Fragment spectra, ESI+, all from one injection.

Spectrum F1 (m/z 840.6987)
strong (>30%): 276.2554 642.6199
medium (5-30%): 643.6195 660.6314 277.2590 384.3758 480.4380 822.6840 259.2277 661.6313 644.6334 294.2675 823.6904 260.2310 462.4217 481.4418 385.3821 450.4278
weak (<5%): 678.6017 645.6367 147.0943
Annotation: Mass differences fit H2O to 822.6840, C6H12O6 to 660.6314. Formula: undetermined. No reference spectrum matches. Retention time: 7.4 min.

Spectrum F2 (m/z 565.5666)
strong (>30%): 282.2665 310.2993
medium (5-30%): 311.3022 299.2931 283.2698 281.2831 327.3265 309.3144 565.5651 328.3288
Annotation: Candidate ion formulas, none certain: C36H73N2O2+ (score 0.32, explains 57%). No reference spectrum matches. Retention time: 7.4 min.

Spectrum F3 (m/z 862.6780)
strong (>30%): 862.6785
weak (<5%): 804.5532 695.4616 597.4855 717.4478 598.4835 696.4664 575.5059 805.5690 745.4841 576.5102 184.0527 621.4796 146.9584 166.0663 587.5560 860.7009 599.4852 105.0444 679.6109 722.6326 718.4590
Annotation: Low-mass fragments fit 105.0444 C6H5N2+. Formula: undetermined. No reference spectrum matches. Retention time: 7.4 min.

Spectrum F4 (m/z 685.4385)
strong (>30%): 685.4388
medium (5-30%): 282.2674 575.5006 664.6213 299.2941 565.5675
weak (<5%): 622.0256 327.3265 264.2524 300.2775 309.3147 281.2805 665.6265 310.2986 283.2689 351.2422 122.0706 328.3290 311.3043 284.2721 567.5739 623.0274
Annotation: Low-mass fragments fit 122.0706 C6H8N3+. Formula: undetermined. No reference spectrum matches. Retention time: 7.5 min.

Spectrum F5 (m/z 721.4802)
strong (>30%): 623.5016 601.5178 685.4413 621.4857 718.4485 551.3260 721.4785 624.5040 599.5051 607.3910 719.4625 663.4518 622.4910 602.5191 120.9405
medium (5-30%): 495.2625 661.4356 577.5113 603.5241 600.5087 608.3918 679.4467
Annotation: Ion C39H71NaO8P+, likely [M+Na]+ of C39H71O8P; structure open. Retention time: 7.5 min.

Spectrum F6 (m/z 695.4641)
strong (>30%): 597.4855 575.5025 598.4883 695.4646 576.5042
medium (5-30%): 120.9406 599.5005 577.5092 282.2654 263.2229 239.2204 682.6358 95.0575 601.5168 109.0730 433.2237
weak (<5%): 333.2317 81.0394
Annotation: Probably PA 34:2, C37H69O8P, as [M+Na]+. Retention time: 7.5 min.
Annotated peaks: m/z 263.2229 C14H31O4+; m/z 575.5025 C35H68NaO4+; m/z 597.4855 C37H66NaO4+ loss of H3PO4; m/z 599.5005 C37H68NaO4+ loss of HO4P; m/z 695.4646 C37H69NaO8P+ (precursor)

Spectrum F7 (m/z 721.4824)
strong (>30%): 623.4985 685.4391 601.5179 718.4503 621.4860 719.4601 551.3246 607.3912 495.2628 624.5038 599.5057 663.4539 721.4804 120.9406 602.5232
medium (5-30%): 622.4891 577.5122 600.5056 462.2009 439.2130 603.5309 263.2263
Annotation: Ion C39H71NaO8P+, likely [M+Na]+ of C39H71O8P; structure open. Retention time: 7.5 min.

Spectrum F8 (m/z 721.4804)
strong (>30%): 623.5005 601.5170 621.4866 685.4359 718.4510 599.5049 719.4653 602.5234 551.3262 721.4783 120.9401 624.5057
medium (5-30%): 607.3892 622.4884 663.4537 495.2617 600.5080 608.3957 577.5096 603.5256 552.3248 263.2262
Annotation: Ion C39H71NaO8P+, likely [M+Na]+ of C39H71O8P; structure open. Retention time: 7.5 min.

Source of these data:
Sample origin: Coprinus comatus
MS platform: impact HD
Extract: methanol
Setting: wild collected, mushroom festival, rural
Material: mushroom fruiting body tissue
Data set: Mount Pisgah Mushrooms 2019 Samples
